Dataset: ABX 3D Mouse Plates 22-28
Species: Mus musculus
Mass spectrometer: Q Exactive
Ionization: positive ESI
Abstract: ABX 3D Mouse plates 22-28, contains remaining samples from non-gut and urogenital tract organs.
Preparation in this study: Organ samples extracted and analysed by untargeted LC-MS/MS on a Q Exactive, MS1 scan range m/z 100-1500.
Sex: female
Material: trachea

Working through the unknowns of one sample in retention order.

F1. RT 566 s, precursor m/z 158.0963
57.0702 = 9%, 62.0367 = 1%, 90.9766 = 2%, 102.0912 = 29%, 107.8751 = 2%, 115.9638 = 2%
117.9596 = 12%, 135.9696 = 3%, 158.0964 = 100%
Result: Likely inorganic or metal-containing ion. A better scan would help confirm this. (p = 0.78)

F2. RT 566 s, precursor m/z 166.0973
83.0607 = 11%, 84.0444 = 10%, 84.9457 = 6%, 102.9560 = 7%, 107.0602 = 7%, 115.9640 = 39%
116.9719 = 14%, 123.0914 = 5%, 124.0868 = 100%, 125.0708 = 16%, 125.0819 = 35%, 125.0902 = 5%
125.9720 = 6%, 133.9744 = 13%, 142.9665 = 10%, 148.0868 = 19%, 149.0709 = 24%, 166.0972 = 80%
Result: Likely formula C8H11N3O ([M+H]+, ion C8H12N3O+). A better scan would help confirm this. (p = 0.88).
Peak formulas, by exact mass: m/z 83.0607 C4H7N2+ (C4H5NO lost); m/z 84.0444 C4H6NO+ (C4H6N2 lost); m/z 107.0602 C6H7N2+ (C2H5NO lost); m/z 123.0914 C7H11N2+ (HNCO lost); m/z 124.0868 C6H10N3+ (C2H2O lost); m/z 125.0708 C6H9N2O+ (C2H3N lost); m/z 148.0868 C8H10N3+ (H2O lost); m/z 149.0709 C8H9N2O+ (NH3 lost); m/z 166.0972 precursor

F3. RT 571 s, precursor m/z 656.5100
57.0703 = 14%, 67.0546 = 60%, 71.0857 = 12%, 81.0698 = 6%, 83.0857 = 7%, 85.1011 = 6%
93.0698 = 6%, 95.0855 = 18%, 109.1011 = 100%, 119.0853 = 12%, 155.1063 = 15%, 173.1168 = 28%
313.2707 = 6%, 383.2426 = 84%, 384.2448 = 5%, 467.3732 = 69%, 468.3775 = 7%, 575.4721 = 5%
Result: Tentative composition C37H70NO8+.
Peak formulas, by exact mass: m/z 57.0703 C4H9+; m/z 67.0546 C5H7+; m/z 71.0857 C5H11+; m/z 81.0698 C6H9+; m/z 83.0857 C6H11+; m/z 85.1011 C6H13+; m/z 93.0698 C7H9+; m/z 95.0855 C7H11+; m/z 109.1011 C8H13+; m/z 119.0853 C9H11+; m/z 155.1063 C9H15O2+; m/z 173.1168 C9H17O3+; m/z 383.2426 C21H35O6+; m/z 467.3732 C28H51O5+ (C9H19NO3 lost)

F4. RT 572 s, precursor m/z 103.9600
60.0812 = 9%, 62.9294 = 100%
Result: Likely inorganic or metal-containing ion. A better scan would help confirm this. (p = 0.78)

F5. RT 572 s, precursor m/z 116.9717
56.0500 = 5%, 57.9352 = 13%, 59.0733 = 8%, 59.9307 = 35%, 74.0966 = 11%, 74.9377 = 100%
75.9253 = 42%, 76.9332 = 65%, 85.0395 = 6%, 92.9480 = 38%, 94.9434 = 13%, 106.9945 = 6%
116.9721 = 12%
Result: Likely inorganic or metal-containing ion. (p = 0.80)

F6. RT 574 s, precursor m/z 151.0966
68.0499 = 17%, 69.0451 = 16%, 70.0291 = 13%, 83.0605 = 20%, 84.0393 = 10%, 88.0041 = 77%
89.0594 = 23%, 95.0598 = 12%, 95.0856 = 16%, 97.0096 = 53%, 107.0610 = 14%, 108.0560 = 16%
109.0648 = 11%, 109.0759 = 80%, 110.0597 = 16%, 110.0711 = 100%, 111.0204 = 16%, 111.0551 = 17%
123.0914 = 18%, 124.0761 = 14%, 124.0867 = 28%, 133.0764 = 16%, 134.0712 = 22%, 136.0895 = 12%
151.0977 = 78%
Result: Tentative composition C6H15O4+. A better scan would help confirm this.

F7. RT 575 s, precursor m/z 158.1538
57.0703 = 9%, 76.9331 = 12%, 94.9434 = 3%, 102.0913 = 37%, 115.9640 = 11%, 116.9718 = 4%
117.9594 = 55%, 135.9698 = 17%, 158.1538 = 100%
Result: Likely formula C9H19NO ([M+H]+, ion C9H20NO+).

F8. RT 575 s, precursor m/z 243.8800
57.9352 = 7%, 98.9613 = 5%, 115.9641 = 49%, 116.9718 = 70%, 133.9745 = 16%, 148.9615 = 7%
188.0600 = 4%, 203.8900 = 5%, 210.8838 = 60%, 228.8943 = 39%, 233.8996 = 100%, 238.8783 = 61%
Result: Likely inorganic or metal-containing ion. (p = 0.80)
